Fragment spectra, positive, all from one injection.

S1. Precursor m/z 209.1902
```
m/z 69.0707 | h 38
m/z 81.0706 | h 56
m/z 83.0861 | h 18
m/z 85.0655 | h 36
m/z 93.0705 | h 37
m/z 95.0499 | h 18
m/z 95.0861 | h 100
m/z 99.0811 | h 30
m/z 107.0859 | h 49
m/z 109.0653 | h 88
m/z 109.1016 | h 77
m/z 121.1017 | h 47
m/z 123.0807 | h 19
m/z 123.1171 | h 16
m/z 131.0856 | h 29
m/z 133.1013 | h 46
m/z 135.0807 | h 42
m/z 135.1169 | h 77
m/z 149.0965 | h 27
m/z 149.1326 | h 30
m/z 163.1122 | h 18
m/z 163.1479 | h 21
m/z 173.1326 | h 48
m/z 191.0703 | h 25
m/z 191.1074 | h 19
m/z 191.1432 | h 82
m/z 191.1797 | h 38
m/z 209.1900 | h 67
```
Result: Likely formula C14H24O ([M+H]+, ion C14H25O+). Eluted at 14.6 min.
Fragment ions: m/z 209.1900 C14H25O+ (precursor) | m/z 191.1797 C14H23+ loss of H2O | m/z 163.1479 C12H19+ loss of C2H6O | m/z 149.1326 C11H17+ loss of C3H8O | m/z 135.1169 C10H15+ loss of C4H10O | m/z 123.1171 C9H15+ loss of C5H10O | m/z 123.0807 C8H11O+ loss of C6H14 | m/z 121.1017 C9H13+ loss of C5H12O | m/z 109.1016 C8H13+ | m/z 109.0653 C7H9O+ | m/z 107.0859 C8H11+ | m/z 99.0811 C6H11O+ | m/z 95.0861 C7H11+ | m/z 95.0499 C6H7O+ | m/z 93.0705 C7H9+ | m/z 85.0655 C5H9O+ | m/z 83.0861 C6H11+ | m/z 81.0706 C6H9+ | m/z 69.0707 C5H9+

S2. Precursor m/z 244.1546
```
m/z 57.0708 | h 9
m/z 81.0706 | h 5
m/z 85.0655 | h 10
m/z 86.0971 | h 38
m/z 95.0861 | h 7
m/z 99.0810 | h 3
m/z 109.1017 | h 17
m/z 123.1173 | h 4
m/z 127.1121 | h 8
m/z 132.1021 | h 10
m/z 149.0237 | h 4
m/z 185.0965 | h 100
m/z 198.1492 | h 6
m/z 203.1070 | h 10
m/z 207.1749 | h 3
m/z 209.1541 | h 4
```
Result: Composition C12H22NO4+; not identified further. Much of the strong signal is not assigned to this ion. Eluted at 14.6 min.

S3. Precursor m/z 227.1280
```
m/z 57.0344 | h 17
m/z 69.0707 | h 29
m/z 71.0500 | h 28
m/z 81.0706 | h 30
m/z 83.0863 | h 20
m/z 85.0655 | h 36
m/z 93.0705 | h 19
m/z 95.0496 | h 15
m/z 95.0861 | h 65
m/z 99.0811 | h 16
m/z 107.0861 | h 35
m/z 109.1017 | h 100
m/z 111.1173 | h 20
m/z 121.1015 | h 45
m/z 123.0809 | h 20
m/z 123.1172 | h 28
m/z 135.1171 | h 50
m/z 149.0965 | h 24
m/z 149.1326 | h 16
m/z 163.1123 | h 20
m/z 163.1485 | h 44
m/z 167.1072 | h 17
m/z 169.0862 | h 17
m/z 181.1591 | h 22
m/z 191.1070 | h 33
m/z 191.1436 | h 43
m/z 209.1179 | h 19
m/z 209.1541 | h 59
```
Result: Likely formula C12H18O4 ([M+H]+, ion C12H19O4+). Eluted at 14.6 min.
Fragment ions: m/z 209.1179 C12H17O3+ loss of H2O | m/z 191.1070 C12H15O2+ loss of 2 H2O | m/z 169.0862 C9H13O3+ loss of C3H6O | m/z 167.1072 C10H15O2+ loss of C2H4O2 | m/z 163.1123 C11H15O+ loss of CH2O2 + H2O | m/z 149.1326 C11H17+ loss of CH2O4 | m/z 149.0965 C10H13O+ loss of C2H6O3 | m/z 135.1171 C10H15+ loss of C2H4O4 | m/z 123.1172 C9H15+ | m/z 123.0809 C8H11O+ | m/z 121.1015 C9H13+ | m/z 111.1173 C8H15+ | m/z 109.1017 C8H13+ | m/z 107.0861 C8H11+ | m/z 99.0811 C6H11O+ | m/z 95.0861 C7H11+ | m/z 95.0496 C6H7O+ | m/z 93.0705 C7H9+ | m/z 85.0655 C5H9O+ | m/z 83.0863 C6H11+ | m/z 81.0706 C6H9+ | m/z 71.0500 C4H7O+ | m/z 69.0707 C5H9+ | m/z 57.0344 C3H5O+

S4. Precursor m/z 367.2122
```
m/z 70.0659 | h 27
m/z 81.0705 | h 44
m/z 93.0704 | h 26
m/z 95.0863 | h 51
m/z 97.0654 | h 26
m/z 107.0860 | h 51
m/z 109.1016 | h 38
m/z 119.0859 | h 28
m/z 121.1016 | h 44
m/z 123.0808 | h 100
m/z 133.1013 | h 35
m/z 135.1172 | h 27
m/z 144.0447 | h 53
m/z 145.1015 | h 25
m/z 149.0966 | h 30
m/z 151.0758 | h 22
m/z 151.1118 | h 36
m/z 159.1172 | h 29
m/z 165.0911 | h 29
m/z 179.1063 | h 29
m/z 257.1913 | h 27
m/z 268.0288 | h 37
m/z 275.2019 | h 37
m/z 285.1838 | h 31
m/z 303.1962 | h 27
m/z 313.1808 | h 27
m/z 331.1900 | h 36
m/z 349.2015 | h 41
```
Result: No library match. Candidate ion formulas, none certain: C21H27N4O2+, score 0.11. Mass differences fit H2O to 349.2015, 3 H2O to 313.1808, CH2O2 + H2O to 303.1962. Low-mass fragments fit 159.1172 C12H15+, 145.1015 C11H13+, 135.1172 C10H15+, 133.1013 C10H13+, 121.1016 C9H13+, 119.0859 C9H11+, 109.1016 C8H13+, 107.0860 C8H11+, 97.0654 C6H9O+, 95.0863 C7H11+, 93.0704 C7H9+, 81.0705 C6H9+, 70.0659 C4H8N+. Eluted at 14.7 min.

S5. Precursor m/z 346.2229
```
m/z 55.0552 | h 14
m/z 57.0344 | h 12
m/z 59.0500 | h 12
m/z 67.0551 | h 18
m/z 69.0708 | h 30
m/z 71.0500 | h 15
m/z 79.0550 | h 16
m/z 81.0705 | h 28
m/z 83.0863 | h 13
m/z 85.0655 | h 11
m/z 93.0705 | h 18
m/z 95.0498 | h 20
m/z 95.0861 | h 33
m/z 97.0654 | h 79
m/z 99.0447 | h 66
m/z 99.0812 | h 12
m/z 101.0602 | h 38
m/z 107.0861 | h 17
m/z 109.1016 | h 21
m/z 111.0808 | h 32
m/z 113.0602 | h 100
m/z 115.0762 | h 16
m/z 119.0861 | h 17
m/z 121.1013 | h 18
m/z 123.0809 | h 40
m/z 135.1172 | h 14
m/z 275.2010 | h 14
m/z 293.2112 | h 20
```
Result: Likely formula C17H28O6 ([M+NH4]+, ion C17H32NO6+). Eluted at 14.7 min.
Fragment ions: m/z 135.1172 C10H15+ | m/z 123.0809 C8H11O+ | m/z 121.1013 C9H13+ | m/z 119.0861 C9H11+ | m/z 115.0762 C6H11O2+ | m/z 113.0602 C6H9O2+ | m/z 111.0808 C7H11O+ | m/z 109.1016 C8H13+ | m/z 107.0861 C8H11+ | m/z 101.0602 C5H9O2+ | m/z 99.0812 C6H11O+ | m/z 99.0447 C5H7O2+ | m/z 97.0654 C6H9O+ | m/z 95.0861 C7H11+ | m/z 95.0498 C6H7O+ | m/z 93.0705 C7H9+ | m/z 85.0655 C5H9O+ | m/z 83.0863 C6H11+ | m/z 81.0705 C6H9+ | m/z 79.0550 C6H7+ | m/z 71.0500 C4H7O+ | m/z 69.0708 C5H9+ | m/z 67.0551 C5H7+ | m/z 59.0500 C3H7O+ | m/z 57.0344 C3H5O+ | m/z 55.0552 C4H7+

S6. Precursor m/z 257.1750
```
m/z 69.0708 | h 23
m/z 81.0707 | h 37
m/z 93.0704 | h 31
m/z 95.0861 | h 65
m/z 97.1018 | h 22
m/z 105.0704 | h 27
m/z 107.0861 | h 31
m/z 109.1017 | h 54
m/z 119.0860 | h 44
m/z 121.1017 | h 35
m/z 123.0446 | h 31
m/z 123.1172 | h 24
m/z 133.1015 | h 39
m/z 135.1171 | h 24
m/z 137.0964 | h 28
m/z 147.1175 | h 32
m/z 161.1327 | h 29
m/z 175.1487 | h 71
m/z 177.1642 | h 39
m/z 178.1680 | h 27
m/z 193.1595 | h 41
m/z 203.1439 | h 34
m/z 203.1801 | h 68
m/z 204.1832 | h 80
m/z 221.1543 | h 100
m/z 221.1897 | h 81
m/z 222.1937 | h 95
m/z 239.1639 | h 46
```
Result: Likely formula C14H24O4 ([M+H]+, ion C14H25O4+). Eluted at 14.7 min.
Fragment ions: m/z 239.1639 C14H23O3+ loss of H2O | m/z 221.1543 C14H21O2+ loss of 2 H2O | m/z 203.1439 C14H19O+ loss of 3 H2O | m/z 193.1595 C13H21O+ loss of CH2O2 + H2O | m/z 177.1642 C13H21+ loss of CH4O4 | m/z 175.1487 C13H19+ loss of CH6O4 | m/z 161.1327 C12H17+ loss of C2H8O4 | m/z 147.1175 C11H15+ | m/z 137.0964 C9H13O+ | m/z 135.1171 C10H15+ | m/z 133.1015 C10H13+ | m/z 123.1172 C9H15+ | m/z 123.0446 C7H7O2+ | m/z 121.1017 C9H13+ | m/z 119.0860 C9H11+ | m/z 109.1017 C8H13+ | m/z 107.0861 C8H11+ | m/z 105.0704 C8H9+ | m/z 97.1018 C7H13+ | m/z 95.0861 C7H11+ | m/z 93.0704 C7H9+ | m/z 81.0707 C6H9+ | m/z 69.0708 C5H9+

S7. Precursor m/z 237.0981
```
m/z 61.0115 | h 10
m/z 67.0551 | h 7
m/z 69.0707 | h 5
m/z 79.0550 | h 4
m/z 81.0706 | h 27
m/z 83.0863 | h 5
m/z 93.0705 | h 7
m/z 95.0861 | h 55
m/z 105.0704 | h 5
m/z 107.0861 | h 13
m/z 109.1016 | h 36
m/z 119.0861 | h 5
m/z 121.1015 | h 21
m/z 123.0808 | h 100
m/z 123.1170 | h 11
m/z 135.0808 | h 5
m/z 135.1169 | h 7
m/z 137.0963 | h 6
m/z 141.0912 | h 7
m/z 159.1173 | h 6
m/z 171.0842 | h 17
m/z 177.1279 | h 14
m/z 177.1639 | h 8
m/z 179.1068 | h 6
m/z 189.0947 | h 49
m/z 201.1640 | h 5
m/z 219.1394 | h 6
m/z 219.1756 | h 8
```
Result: Likely formula C10H20O2S2 ([M+H]+, ion C10H21O2S2+). Eluted at 14.7 min.
Structure candidates for C10H20O2S2 [M+H]+, most likely first: 22% 6,8-bis(methylsulfanyl)octanoic acid, CSCCC(CCCCC(=O)O)SC | 4% CSC(CCCCCCC(=O)O)SC (in silico) | 74% other
Fragment ions: m/z 189.0947 C9H17O2S+ loss of CH4S | m/z 171.0842 C9H15OS+ loss of CH6OS | m/z 141.0912 C8H13O2+ loss of C2H8S2 | m/z 137.0963 C9H13O+ | m/z 135.1169 C10H15+ | m/z 123.1170 C9H15+ | m/z 123.0808 C8H11O+ | m/z 121.1015 C9H13+ | m/z 119.0861 C9H11+ | m/z 109.1016 C8H13+ | m/z 107.0861 C8H11+ | m/z 105.0704 C8H9+ | m/z 95.0861 C7H11+ | m/z 93.0705 C7H9+ | m/z 83.0863 C6H11+ | m/z 81.0706 C6H9+ | m/z 79.0550 C6H7+ | m/z 69.0707 C5H9+ | m/z 67.0551 C5H7+ | m/z 61.0115 C2H5S+

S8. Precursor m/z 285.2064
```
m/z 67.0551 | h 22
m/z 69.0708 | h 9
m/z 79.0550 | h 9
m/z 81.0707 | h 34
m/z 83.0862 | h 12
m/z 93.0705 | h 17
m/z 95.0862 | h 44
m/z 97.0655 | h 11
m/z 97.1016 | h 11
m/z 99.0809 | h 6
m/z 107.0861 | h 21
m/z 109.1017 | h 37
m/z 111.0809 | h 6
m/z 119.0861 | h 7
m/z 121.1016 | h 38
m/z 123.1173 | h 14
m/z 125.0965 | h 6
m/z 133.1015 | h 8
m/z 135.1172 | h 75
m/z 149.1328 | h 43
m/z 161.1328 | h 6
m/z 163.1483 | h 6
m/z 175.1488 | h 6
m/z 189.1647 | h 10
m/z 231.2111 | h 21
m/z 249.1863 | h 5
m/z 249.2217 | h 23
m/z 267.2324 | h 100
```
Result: Composition C16H29O4+; not identified further. Eluted at 14.7 min.
Fragment ions: m/z 249.1863 C16H25O2+ loss of 2 H2O | m/z 189.1647 C14H21+ loss of C2H8O4 | m/z 175.1488 C13H19+ | m/z 163.1483 C12H19+ | m/z 149.1328 C11H17+ | m/z 135.1172 C10H15+ | m/z 133.1015 C10H13+ | m/z 125.0965 C8H13O+ | m/z 123.1173 C9H15+ | m/z 121.1016 C9H13+ | m/z 119.0861 C9H11+ | m/z 111.0809 C7H11O+ | m/z 109.1017 C8H13+ | m/z 107.0861 C8H11+ | m/z 99.0809 C6H11O+ | m/z 97.1016 C7H13+ | m/z 97.0655 C6H9O+ | m/z 95.0862 C7H11+ | m/z 93.0705 C7H9+ | m/z 83.0862 C6H11+ | m/z 81.0707 C6H9+ | m/z 79.0550 C6H7+ | m/z 69.0708 C5H9+ | m/z 67.0551 C5H7+

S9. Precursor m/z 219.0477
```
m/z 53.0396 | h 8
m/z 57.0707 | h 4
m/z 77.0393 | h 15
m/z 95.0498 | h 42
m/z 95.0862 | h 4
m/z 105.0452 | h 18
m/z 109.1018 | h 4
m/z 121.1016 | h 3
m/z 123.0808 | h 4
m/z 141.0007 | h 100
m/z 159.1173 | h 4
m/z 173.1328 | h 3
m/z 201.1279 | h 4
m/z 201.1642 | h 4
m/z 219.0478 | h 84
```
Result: Likely Diphenylsulfone, O=S(=O)(c1ccccc1)c1ccccc1 (C12H10O2S, [M+H]+). Class: Benzene and substituted derivatives. Eluted at 14.8 min.
Structure candidates for C12H10O2S [M+H]+, most likely first: 87% Diphenylsulfone, O=S(=O)(c1ccccc1)c1ccccc1 | 13% other
Fragment ions: m/z 219.0478 C12H11O2S+ (precursor) | m/z 141.0007 C6H5O2S+ (*S(=O)(=O)c1ccccc1) | m/z 95.0498 C6H7O+ | m/z 77.0393 C6H5+ phenyl | m/z 53.0396 C4H5+

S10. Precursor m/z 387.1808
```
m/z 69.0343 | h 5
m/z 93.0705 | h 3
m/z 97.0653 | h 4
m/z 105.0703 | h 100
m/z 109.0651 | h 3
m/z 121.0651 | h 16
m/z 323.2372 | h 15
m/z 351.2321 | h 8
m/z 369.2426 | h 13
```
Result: [M+H]+ of C22H26O6; a weak lead is Cc1ccc(C2OC3COC(c4ccc(C)cc4)OC3C(C(O)CO)O2)cc1 or something close to it. Eluted at 14.8 min.
Structure candidates for C22H26O6 [M+H]+, most likely first: 38% Cc1ccc(C2OC3COC(c4ccc(C)cc4)OC3C(C(O)CO)O2)cc1 | 4% Cc1ccc(C2OCC(C(O)C(O)C3COC(c4ccc(C)cc4)O3)O2)cc1 | 4% Cc1ccc(C2OCC(C3OC(c4ccc(C)cc4)OC3C(O)CO)O2)cc1 | 54% other
Fragment ions: m/z 121.0651 C8H9O+ | m/z 105.0703 C8H9+ | m/z 97.0653 C6H9O+ | m/z 69.0343 C4H5O+

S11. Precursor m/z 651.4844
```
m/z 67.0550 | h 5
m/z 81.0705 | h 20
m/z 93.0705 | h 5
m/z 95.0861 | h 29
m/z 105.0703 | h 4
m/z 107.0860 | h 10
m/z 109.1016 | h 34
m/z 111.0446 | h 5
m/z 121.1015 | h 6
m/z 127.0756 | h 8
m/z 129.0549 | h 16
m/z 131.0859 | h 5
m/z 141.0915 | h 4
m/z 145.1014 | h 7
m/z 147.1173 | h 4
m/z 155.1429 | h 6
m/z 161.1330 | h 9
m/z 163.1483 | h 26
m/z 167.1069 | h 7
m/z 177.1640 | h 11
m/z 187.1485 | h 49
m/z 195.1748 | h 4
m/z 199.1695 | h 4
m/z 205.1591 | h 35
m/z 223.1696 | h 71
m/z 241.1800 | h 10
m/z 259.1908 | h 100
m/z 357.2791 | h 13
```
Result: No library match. Candidate ion formulas, none certain: C38H67O8+, score 0.83. The first would be C38H66O8 as [M+H]+. Under C38H67O8+: assigned ions: 357.2791 C24H37O2+, 259.1908 C14H27O4+, 241.1800 C14H25O3+, 223.1696 C14H23O2+, 205.1591 C14H21O+, 199.1695 C12H23O2+, 195.1748 C13H23O+, 187.1485 C14H19+, 177.1640 C13H21+, 167.1069 C10H15O2+, 163.1483 C12H19+, 161.1330 C12H17+, 155.1429 C10H19O+, 147.1173 C11H15+, 145.1014 C11H13+, 131.0859 C10H11+, 129.0549 C6H9O3+, 127.0756 C7H11O2+, 121.1015 C9H13+, 111.0446 C6H7O2+, 109.1016 C8H13+, 107.0860 C8H11+, 95.0861 C7H11+, 93.0705 C7H9+, 81.0705 C6H9+, 67.0550 C5H7+. Eluted at 14.8 min.

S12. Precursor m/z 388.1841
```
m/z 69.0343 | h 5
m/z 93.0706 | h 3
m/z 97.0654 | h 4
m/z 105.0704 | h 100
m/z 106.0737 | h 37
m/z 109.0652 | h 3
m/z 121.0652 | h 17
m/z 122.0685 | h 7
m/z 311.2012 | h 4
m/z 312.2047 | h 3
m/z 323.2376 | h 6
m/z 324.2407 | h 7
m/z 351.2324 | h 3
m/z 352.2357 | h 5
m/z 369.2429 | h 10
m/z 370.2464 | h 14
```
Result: Likely formula C22H26O6 ([M+H]+, ion C22H27O6+). What was isolated is the M+1 isotope of that ion. Eluted at 14.8 min.

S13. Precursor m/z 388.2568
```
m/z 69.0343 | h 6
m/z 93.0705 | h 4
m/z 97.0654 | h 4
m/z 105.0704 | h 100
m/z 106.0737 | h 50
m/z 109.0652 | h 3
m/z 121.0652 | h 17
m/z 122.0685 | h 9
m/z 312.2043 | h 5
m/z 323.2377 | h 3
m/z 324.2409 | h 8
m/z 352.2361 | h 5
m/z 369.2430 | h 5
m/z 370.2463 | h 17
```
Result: Tentative composition C24H35O4+. What was isolated is the M+1 isotope of that ion. Eluted at 14.8 min.

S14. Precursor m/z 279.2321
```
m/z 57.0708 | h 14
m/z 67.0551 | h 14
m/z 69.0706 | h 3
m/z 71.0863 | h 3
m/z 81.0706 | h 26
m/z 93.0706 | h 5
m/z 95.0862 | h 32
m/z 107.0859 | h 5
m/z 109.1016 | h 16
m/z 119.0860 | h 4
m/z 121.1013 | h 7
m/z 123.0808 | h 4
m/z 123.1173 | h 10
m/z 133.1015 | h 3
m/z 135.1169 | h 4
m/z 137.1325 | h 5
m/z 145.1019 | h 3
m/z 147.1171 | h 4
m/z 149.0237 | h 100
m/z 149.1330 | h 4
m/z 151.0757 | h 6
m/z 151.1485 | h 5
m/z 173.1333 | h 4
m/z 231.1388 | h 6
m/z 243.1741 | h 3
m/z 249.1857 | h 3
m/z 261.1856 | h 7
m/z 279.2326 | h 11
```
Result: Composition C18H31O2+; not identified further. Class: Fatty Acyls. Eluted at 14.8 min.
Fragment ions: m/z 279.2326 C18H31O2+ (precursor) | m/z 151.1485 C11H19+ | m/z 151.0757 C9H11O2+ | m/z 149.1330 C11H17+ | m/z 147.1171 C11H15+ | m/z 137.1325 C10H17+ | m/z 135.1169 C10H15+ | m/z 123.1173 C9H15+ | m/z 123.0808 C8H11O+ | m/z 121.1013 C9H13+ | m/z 109.1016 C8H13+ | m/z 107.0859 C8H11+ | m/z 95.0862 C7H11+ | m/z 93.0706 C7H9+ | m/z 81.0706 C6H9+ | m/z 67.0551 C5H7+ | m/z 57.0708 C4H9+

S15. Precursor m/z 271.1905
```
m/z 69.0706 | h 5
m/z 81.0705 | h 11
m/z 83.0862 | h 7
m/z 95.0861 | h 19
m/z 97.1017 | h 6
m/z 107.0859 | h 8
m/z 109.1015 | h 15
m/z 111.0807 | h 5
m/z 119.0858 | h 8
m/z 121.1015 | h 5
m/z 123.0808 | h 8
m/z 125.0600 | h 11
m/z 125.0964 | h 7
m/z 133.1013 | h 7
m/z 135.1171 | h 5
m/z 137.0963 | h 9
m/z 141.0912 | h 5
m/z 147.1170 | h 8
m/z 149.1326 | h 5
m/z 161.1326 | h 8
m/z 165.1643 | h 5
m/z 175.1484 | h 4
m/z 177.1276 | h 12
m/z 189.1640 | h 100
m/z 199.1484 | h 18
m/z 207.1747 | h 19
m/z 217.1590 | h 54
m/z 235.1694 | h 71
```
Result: Likely formula C15H26O4 ([M+H]+, ion C15H27O4+). Class: Fatty Acyls. Eluted at 14.8 min.
Fragment ions: m/z 235.1694 C15H23O2+ loss of 2 H2O | m/z 217.1590 C15H21O+ loss of 3 H2O | m/z 207.1747 C14H23O+ loss of CH2O2 + H2O | m/z 199.1484 C15H19+ loss of H8O4 | m/z 189.1640 C14H21+ loss of CH6O4 | m/z 177.1276 C12H17O+ loss of C3H10O3 | m/z 175.1484 C13H19+ loss of C2H8O4 | m/z 165.1643 C12H21+ | m/z 161.1326 C12H17+ | m/z 149.1326 C11H17+ | m/z 147.1170 C11H15+ | m/z 141.0912 C8H13O2+ | m/z 137.0963 C9H13O+ | m/z 135.1171 C10H15+ | m/z 133.1013 C10H13+ | m/z 125.0964 C8H13O+ | m/z 125.0600 C7H9O2+ | m/z 123.0808 C8H11O+ | m/z 121.1015 C9H13+ | m/z 119.0858 C9H11+ | m/z 111.0807 C7H11O+ | m/z 109.1015 C8H13+ | m/z 107.0859 C8H11+ | m/z 97.1017 C7H13+ | m/z 95.0861 C7H11+ | m/z 83.0862 C6H11+ | m/z 81.0705 C6H9+ | m/z 69.0706 C5H9+

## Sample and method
Source given for the study: C57BL/6
Acquired on: Q-Exactive
Study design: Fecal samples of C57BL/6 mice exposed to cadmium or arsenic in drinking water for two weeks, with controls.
Method: nanoLC Q-Exactive positive DDA
Data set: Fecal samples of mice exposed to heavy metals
